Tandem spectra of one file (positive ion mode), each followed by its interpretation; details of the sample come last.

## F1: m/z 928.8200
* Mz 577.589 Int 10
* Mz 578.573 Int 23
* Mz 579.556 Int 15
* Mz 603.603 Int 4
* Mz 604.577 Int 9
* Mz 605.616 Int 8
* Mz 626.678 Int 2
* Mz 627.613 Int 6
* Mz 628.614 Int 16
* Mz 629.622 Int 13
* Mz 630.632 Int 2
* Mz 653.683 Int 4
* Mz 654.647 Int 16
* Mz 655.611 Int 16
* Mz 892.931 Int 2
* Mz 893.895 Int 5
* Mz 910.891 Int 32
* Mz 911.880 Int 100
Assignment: Best ion formula, uncertain: C59H108NO6+. The selected precursor is its M+2 isotope peak. RT 28.0 min.

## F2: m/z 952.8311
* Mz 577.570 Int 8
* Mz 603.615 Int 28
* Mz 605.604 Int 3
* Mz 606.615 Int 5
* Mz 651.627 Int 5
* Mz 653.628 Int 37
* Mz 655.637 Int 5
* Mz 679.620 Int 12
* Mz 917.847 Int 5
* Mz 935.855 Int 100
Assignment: The ion is C61H110NO6+. A better scan would help confirm this. Some main peaks are unassigned, so the spectrum may be mixed. RT 28.0 min.

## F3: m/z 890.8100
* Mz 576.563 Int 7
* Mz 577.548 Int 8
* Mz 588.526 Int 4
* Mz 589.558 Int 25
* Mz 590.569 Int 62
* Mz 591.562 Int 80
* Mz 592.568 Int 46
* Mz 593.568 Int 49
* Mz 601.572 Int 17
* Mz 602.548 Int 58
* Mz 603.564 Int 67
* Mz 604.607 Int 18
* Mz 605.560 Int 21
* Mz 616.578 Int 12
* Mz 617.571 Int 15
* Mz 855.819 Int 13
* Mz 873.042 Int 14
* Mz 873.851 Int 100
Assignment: Best ion formula, uncertain: C56H106NO6+. The selected precursor is its M+2 isotope peak. RT 28.1 min.

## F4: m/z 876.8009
* Mz 577.594 Int 100 <C39H77O2+>
* Mz 578.410 Int 13
* Mz 603.574 Int 62 <C40H75O3+>
* Mz 604.428 Int 8
* Mz 859.795 Int 15
* Mz 860.778 Int 3
Assignment: Best ion formula, uncertain: C55H106NO6+. RT 28.2 min.

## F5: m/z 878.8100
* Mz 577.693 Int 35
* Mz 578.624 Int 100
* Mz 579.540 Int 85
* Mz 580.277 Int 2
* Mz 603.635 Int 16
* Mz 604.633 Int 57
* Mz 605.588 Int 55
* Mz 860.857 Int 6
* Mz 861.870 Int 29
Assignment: Best ion formula, uncertain: C55H106NO6+. The selected precursor is its M+2 isotope peak. RT 28.2 min.

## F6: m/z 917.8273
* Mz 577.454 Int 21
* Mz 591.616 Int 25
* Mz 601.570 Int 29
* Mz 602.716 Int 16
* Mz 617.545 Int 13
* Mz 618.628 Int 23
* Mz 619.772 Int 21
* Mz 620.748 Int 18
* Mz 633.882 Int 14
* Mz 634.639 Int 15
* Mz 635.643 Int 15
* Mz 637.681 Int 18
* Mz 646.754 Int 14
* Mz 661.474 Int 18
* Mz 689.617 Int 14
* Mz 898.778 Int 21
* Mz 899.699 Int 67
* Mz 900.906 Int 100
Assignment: Best ion formula, uncertain: C57H109N2O6+. Another ion of the same compound would help confirm this. RT 28.2 min.

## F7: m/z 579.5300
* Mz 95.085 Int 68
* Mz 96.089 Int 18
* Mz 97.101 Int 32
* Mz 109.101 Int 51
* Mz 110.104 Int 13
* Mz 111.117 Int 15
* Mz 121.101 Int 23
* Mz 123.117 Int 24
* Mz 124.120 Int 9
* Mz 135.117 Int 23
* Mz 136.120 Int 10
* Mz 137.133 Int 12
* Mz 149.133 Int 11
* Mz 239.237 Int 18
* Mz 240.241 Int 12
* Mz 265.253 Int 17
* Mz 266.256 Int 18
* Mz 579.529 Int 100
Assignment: By mass alone: 149.133 C11H17+, 137.133 C10H17+, 135.117 C10H15+, 123.117 C9H15+, 121.101 C9H13+, 111.117 C8H15+, 109.101 C8H13+, 97.101 C7H13+, 95.085 C7H11+. RT 28.3 min.

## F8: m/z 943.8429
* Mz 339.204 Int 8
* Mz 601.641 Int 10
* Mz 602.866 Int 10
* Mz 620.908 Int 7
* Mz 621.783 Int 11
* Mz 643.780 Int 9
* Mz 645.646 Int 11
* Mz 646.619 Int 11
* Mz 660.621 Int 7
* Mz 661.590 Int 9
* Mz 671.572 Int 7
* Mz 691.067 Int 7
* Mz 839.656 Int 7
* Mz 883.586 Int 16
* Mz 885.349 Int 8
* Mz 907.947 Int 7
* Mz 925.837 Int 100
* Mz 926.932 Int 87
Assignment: Best ion formula, uncertain: C59H111N2O6+. Another ion of the same compound would help confirm this. RT 28.3 min.

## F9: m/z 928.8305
* Mz 575.611 Int 2
* Mz 577.602 Int 4
* Mz 601.630 Int 46 <C42H81O+>
* Mz 603.629 Int 31
* Mz 605.649 Int 4
* Mz 606.660 Int 3
* Mz 627.638 Int 11
* Mz 629.658 Int 98 <C44H85O+>
* Mz 631.635 Int 39
* Mz 655.665 Int 8
* Mz 893.910 Int 11
* Mz 911.907 Int 100
Assignment: Best ion formula, uncertain: C59H110NO6+. A better scan would help confirm this. RT 28.3 min.

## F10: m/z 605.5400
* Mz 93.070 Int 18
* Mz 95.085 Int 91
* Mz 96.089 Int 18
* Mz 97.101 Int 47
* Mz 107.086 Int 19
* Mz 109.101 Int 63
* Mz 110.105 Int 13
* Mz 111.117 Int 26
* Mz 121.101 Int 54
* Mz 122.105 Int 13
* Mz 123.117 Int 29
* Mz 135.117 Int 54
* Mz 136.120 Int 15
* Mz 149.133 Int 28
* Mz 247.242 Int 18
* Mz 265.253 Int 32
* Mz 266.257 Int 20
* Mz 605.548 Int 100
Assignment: By mass alone: 149.133 C11H17+, 135.117 C10H15+, 123.117 C9H15+, 121.101 C9H13+, 111.117 C8H15+, 109.101 C8H13+, 107.086 C8H11+, 97.101 C7H13+, 95.085 C7H11+, 93.070 C7H9+. Tentative formulas, best first: C41H69N2O+ (score 0.23, explains 78%). RT 28.3 min.

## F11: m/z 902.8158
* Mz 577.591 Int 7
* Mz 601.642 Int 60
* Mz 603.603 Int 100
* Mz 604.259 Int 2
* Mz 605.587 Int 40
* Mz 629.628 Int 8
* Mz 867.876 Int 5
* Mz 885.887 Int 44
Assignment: Best ion formula, uncertain: C57H108NO6+. A better scan would help confirm this. RT 28.4 min.

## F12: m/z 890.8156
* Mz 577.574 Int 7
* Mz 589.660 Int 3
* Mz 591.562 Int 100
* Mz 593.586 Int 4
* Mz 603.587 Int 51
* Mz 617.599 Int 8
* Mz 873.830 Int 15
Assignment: Best ion formula, uncertain: C56H108NO6+. RT 28.4 min.

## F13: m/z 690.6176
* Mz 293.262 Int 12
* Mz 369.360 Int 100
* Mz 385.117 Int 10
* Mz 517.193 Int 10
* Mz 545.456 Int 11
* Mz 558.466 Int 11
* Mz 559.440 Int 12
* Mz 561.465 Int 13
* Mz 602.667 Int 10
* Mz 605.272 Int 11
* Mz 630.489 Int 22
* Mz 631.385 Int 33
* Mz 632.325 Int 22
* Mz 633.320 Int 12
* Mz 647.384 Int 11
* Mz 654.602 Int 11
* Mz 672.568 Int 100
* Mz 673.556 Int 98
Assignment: Best ion formula, uncertain: C47H80NO2+. A better scan would help confirm this. RT 28.5 min.

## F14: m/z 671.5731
* Mz 95.085 Int 3
* Mz 109.101 Int 3
* Mz 135.117 Int 4 <C10H15+>
* Mz 147.117 Int 7 <C11H15+>
* Mz 149.133 Int 4
* Mz 161.133 Int 7 <C12H17+>
* Mz 175.148 Int 4
* Mz 303.230 Int 100 <C18H32NaO2+>
* Mz 369.352 Int 16 <C27H45+>
* Mz 671.575 Int 77 <C45H76NaO2+ (precursor)>
Assignment: Tentatively the lipid CE 18:2 (C45H76O2, [M+Na]+). RT 28.6 min.

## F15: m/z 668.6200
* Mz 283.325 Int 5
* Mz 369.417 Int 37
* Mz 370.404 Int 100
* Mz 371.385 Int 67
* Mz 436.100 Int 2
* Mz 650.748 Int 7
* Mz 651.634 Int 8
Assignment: Best ion formula, uncertain: C41H82NO5+. A better scan would help confirm this. RT 28.6 min.

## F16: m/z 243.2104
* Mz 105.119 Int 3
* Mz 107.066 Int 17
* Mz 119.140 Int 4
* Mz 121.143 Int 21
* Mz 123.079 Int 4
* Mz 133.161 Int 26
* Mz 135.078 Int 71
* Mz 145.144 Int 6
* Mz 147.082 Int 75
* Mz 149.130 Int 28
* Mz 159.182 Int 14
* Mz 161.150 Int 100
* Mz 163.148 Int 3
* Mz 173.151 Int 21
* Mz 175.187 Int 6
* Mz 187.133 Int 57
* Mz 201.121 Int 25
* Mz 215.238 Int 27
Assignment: The ion is C18H27+. A better scan would help confirm this. Some main peaks are unassigned, so the spectrum may be mixed. RT 28.6 min.

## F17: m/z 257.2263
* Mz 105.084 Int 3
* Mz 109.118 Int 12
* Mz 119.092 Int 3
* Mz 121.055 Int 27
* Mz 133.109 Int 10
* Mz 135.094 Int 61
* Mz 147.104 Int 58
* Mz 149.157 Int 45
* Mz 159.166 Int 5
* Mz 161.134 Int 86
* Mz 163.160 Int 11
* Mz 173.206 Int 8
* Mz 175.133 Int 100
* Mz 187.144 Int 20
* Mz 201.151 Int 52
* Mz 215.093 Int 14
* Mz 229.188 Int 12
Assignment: The ion is C19H29+. A better scan would help confirm this. Some main peaks are unassigned, so the spectrum may be mixed. RT 28.6 min.

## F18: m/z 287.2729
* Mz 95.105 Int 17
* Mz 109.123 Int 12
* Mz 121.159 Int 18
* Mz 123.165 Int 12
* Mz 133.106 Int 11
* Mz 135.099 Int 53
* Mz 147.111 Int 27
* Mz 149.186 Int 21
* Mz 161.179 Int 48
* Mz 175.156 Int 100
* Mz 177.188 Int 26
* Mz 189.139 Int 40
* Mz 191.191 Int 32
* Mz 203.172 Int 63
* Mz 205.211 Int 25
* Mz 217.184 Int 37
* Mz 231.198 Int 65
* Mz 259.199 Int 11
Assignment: The ion is C21H35+. A better scan would help confirm this. Some main peaks are unassigned, so the spectrum may be mixed. RT 28.6 min.

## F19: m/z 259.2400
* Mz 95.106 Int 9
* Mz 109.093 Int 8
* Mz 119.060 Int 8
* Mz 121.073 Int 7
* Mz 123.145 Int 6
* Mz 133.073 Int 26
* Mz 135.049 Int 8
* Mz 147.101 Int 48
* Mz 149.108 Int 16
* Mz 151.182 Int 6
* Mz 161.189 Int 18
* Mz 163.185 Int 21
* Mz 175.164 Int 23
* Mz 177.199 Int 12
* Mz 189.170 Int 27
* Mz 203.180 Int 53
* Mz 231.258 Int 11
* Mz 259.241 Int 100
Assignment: Unknown. RT 28.7 min.

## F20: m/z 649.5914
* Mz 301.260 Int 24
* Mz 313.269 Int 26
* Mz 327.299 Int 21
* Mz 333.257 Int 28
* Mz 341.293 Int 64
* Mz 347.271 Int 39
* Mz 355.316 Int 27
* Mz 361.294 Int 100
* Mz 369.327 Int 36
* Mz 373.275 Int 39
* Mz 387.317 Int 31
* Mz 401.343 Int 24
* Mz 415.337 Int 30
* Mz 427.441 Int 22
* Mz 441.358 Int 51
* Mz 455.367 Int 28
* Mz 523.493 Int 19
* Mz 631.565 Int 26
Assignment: Best ion formula, uncertain: C45H77O2+. A better scan would help confirm this. Some main peaks are unassigned, so the spectrum may be mixed. RT 28.7 min.

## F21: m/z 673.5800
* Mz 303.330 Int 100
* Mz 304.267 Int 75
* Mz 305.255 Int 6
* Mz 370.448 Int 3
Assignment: The ion is C45H76NaO2+. The selected precursor is its M+2 isotope peak. RT 28.7 min.

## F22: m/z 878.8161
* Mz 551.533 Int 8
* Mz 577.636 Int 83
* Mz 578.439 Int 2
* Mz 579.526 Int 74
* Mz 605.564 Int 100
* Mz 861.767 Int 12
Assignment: The ion is C55H108NO6+. RT 28.8 min.

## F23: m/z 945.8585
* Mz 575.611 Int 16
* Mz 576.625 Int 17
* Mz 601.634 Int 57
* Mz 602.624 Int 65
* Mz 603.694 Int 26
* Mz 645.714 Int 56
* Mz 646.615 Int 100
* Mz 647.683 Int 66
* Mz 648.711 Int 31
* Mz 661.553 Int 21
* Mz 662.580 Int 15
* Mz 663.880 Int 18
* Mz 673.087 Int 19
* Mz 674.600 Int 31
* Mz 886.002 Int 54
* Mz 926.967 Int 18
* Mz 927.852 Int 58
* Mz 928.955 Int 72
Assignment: Best ion formula, uncertain: C59H113N2O6+. Another ion of the same compound would help confirm this. RT 28.8 min.

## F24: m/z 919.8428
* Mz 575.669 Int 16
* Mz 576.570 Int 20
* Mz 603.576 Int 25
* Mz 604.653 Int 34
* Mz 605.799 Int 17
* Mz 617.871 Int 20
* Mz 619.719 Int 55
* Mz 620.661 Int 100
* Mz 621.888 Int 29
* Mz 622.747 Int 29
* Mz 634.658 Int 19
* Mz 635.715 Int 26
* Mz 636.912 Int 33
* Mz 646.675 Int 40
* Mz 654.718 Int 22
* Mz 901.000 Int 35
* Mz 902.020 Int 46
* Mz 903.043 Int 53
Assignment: Best ion formula, uncertain: C57H111N2O6+. Another ion of the same compound would help confirm this. RT 28.8 min.

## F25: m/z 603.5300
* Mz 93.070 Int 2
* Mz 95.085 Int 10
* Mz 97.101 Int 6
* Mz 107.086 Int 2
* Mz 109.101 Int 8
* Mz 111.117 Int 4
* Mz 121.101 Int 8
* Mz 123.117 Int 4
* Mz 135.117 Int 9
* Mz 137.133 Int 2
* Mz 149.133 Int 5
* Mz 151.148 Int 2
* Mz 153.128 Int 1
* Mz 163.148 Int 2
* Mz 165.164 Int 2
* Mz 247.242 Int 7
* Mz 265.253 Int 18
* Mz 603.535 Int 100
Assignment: By mass alone: 165.164 C12H21+, 163.148 C12H19+, 153.128 C10H17O+, 151.148 C11H19+, 149.133 C11H17+, 137.133 C10H17+, 135.117 C10H15+, 123.117 C9H15+, 121.101 C9H13+, 111.117 C8H15+, 109.101 C8H13+, 107.086 C8H11+, 97.101 C7H13+, 95.085 C7H11+, 93.070 C7H9+. RT 28.9 min.

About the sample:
MS platform: LTQ Velos ETD
Sample: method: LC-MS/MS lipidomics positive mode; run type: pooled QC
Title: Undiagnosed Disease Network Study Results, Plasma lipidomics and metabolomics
